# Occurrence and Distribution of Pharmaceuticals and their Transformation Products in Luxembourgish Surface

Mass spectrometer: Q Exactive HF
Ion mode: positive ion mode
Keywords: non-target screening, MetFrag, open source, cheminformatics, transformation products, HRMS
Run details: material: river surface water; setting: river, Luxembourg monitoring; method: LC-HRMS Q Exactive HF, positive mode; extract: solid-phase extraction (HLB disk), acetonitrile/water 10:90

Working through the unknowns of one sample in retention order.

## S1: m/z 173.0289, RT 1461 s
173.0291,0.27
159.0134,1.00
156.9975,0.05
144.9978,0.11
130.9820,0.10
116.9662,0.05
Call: Probably not a sample metabolite as such: magnesium adduct ion, MgC4H6N4ONa+. This scan alone may not settle the call. Estimated probability 0.82.

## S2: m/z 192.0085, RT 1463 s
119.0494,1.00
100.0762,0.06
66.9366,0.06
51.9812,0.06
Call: Reads as inorganic or metal-containing ion. This scan alone may not settle the call. Estimated probability 0.78.

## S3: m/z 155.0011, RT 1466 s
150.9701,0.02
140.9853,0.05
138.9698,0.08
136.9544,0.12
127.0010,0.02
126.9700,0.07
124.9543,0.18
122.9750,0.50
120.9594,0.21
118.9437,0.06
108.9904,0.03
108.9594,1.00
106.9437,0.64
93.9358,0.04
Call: Mass differences fit CH4O to 122.9750, C2H6O to 108.9594. No formula scored well. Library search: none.

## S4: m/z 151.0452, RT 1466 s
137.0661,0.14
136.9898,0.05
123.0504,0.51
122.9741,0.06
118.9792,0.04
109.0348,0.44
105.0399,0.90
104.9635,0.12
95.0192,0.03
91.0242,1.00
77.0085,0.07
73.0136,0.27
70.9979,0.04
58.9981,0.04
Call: Mass differences fit CO to 123.0504, C2H2O to 109.0348, CH2O2 to 105.0399, C2H4O2 to 91.0242. No formula scored well. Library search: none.

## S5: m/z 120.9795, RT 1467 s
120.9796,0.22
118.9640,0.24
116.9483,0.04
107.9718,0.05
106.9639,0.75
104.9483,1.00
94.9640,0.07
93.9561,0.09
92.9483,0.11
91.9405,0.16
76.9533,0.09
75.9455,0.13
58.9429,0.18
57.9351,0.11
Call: Reads as inorganic or metal-containing ion. Estimated probability 0.80.

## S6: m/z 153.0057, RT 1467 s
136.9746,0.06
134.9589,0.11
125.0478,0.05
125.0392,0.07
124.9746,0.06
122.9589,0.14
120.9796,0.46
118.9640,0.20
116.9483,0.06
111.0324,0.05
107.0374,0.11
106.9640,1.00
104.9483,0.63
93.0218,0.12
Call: Reads as inorganic or metal-containing ion. Estimated probability 0.80.

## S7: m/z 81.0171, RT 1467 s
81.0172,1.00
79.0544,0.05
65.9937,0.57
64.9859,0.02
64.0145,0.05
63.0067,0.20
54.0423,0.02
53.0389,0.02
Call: Mass differences fit H2O to 63.0067. No formula scored well. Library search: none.

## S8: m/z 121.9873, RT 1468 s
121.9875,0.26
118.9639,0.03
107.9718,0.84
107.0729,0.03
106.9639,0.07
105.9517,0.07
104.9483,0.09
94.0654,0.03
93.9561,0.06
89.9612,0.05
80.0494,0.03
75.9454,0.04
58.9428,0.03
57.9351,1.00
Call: Reads as inorganic or metal-containing ion. Estimated probability 0.80.

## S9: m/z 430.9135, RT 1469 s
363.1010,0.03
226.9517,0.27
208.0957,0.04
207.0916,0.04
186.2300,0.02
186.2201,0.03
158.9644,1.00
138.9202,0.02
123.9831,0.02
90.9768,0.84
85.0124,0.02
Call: Probably not a sample metabolite as such: salt cluster ion, C6H6O12Na7+. Estimated probability 0.84.

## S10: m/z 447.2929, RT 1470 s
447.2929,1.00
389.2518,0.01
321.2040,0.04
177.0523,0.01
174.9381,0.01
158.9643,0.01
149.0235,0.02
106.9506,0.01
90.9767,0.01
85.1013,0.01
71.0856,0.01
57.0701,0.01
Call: Small ions: 85.1013 C6H13+, 71.0856 C5H11+, 57.0701 C4H9+. No formula scored well. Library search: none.

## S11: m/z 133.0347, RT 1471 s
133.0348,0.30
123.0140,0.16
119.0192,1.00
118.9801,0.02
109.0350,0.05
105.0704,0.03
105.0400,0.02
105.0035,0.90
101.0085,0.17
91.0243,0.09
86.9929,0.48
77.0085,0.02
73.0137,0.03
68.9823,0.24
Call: Probably not a sample metabolite as such: magnesium adduct ion, MgC3H9O4+. Estimated probability 0.97.

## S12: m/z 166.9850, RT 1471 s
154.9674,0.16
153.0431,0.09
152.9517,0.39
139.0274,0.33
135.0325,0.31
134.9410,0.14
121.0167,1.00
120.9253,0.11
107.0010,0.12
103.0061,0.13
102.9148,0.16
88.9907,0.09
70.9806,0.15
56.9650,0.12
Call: Reads as inorganic or metal-containing ion. This scan alone may not settle the call. Estimated probability 0.78.

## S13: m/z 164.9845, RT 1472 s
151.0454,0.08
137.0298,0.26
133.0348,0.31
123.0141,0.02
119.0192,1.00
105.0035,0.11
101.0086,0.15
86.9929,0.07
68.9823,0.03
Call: Reads as inorganic or metal-containing ion. This scan alone may not settle the call. Estimated probability 0.78.

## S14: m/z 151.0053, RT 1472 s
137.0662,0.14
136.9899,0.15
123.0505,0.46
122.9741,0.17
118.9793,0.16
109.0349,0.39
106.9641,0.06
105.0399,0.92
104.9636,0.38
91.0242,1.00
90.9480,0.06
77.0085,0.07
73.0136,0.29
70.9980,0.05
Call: Probably not a sample metabolite as such: iron adduct ion, FeC3H11O3+. This scan alone may not settle the call. Estimated probability 0.95.

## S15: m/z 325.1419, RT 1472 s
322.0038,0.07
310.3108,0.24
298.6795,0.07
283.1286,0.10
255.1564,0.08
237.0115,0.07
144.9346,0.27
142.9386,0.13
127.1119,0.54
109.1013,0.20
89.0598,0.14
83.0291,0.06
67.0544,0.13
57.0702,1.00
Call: Ion formula probably C20H21O4+. May be an in-source fragment. Estimated probability 0.87.
Peak formulas, by exact mass: 127.1119 C8H15O+ (C12H6O3 lost) | 109.1013 C8H13+ | 67.0544 C5H7+ | 57.0702 C4H9+

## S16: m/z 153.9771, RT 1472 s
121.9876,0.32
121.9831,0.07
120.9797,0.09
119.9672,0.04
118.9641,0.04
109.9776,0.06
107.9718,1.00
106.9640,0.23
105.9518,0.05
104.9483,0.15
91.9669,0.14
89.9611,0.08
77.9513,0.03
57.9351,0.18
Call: Reads as inorganic or metal-containing ion. Estimated probability 0.80.

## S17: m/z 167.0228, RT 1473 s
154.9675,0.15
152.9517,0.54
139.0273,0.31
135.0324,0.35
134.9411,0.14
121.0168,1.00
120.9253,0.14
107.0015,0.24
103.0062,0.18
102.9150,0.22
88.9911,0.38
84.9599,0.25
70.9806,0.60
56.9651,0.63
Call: Probably not a sample metabolite as such: calcium adduct ion, CaC3H11O5+. Estimated probability 0.58.

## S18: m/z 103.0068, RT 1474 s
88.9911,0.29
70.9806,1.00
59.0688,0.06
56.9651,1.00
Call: Probably not a sample metabolite as such: calcium adduct ion, CaC2H7O2+. Estimated probability 0.87.

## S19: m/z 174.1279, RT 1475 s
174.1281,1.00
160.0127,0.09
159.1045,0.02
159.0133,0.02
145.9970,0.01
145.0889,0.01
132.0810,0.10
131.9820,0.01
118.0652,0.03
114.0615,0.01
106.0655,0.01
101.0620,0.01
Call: [M+H]+ of C12H15N; best candidate, uncertain: 2,2,4-Trimethyl-1,2-dihydroquinoline, CC1=CC(C)(C)Nc2ccccc21. Estimated probability 0.67.
Ranked candidates for C12H15N [M+H]+: 2,2,4-Trimethyl-1,2-dihydroquinoline, CC1=CC(C)(C)Nc2ccccc21, p=0.67 | other, p=0.33
Peak formulas, by exact mass: 174.1281 C12H16N+ (precursor) | 159.1045 C11H13N+• | 145.0889 C10H11N+• | 132.0810 C9H10N+ (C3H6 lost) | 118.0652 C8H8N+ (C4H8 lost) | 106.0655 C7H8N+ (C5H8 lost)

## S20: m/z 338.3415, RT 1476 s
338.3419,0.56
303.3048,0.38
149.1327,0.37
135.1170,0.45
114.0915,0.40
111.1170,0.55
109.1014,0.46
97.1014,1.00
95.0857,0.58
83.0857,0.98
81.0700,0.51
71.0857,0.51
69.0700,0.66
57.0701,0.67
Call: Ion C22H44NO+, likely [M+H]+ of C22H43NO; structure open. Estimated probability 0.95.
Peak formulas, by exact mass: 338.3419 C22H44NO+ (precursor) | 303.3048 C22H39+ (H2O + NH3 lost) | 149.1327 C11H17+ (C11H27NO lost) | 135.1170 C10H15+ | 114.0915 C6H12NO+ | 111.1170 C8H15+ | 109.1014 C8H13+ | 97.1014 C7H13+ | 95.0857 C7H11+ | 83.0857 C6H11+ | 81.0700 C6H9+ | 71.0857 C5H11+ | 69.0700 C5H9+ | 57.0701 C4H9+

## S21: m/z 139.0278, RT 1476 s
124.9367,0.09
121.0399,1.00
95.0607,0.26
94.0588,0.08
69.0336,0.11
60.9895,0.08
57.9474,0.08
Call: Small ions: 69.0336 C4H5O+. No formula scored well. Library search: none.

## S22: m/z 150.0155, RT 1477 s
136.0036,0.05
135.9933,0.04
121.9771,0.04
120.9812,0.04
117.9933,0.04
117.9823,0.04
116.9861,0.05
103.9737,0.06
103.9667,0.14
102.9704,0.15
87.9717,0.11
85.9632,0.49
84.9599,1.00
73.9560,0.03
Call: Reads as inorganic or metal-containing ion. Estimated probability 0.80.

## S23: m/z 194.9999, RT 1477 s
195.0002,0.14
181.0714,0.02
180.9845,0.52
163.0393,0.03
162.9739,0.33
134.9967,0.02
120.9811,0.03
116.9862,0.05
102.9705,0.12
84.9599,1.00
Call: Reads as inorganic or metal-containing ion. Estimated probability 0.80.

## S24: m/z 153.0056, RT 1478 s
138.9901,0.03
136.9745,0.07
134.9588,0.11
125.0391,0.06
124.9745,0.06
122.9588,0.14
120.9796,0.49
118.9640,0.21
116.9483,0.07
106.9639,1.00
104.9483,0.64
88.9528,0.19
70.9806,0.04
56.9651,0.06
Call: Reads as inorganic or metal-containing ion. Estimated probability 0.80.

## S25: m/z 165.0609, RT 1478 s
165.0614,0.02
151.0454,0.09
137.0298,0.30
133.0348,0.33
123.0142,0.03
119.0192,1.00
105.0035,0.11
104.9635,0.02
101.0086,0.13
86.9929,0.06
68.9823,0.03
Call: Probably not a sample metabolite as such: magnesium adduct ion, MgC4H13O5+. Estimated probability 0.94.

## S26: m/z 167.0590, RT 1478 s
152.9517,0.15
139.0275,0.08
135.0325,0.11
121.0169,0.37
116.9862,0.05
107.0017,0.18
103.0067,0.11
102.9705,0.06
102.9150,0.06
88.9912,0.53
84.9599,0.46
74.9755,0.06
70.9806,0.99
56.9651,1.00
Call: Mass differences fit CH4O to 135.0325, C2H6O to 121.0169. No formula scored well. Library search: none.

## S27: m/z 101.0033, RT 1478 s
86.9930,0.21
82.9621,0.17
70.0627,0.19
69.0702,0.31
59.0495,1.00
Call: The ion is C2H6NaOS+. Another ion of the same compound would help confirm this.

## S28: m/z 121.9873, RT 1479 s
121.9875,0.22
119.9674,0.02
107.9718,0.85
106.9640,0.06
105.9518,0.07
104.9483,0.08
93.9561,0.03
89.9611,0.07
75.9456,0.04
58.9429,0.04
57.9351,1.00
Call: Reads as inorganic or metal-containing ion. Estimated probability 0.80.

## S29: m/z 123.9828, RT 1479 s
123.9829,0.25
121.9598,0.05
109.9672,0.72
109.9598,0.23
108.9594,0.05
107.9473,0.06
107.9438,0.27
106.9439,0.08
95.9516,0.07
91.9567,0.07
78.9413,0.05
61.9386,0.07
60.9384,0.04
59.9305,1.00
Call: Reads as inorganic or metal-containing ion. Estimated probability 0.80.
